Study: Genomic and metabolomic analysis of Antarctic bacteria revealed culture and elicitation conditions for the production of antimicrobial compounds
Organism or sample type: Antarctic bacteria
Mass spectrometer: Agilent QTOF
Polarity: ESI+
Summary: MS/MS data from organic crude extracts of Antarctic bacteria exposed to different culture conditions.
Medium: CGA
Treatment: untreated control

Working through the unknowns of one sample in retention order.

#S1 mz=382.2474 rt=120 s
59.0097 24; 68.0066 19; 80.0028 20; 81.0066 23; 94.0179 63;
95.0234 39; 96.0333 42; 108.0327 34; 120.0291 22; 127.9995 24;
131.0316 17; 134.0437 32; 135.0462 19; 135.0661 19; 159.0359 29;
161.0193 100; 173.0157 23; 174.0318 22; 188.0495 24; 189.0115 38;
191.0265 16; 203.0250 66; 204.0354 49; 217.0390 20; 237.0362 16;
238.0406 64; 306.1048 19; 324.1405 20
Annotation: Tentative composition C23H32N3O2+. Another ion of the same compound would help confirm this. Much of the strong signal is not assigned to this ion.

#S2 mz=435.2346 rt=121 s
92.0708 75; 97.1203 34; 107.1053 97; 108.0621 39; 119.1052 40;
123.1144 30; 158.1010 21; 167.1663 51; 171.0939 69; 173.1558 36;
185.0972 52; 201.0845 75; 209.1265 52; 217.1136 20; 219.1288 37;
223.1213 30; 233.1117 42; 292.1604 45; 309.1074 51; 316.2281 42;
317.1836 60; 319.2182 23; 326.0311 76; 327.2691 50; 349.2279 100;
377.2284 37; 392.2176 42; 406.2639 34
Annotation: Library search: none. No confident formula. Fragments with one fitting formula: 119.1052 C6H15O2+, 92.0708 C3H10NO2+.

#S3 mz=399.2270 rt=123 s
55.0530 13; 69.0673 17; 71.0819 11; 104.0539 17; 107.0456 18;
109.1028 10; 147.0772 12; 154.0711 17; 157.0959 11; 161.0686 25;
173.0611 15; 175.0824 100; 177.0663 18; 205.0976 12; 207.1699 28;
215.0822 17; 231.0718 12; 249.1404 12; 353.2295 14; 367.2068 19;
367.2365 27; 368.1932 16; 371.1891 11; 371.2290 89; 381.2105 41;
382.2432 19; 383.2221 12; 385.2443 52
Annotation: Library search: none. No confident formula. Fragments with one fitting formula: 55.0530 C4H7+.
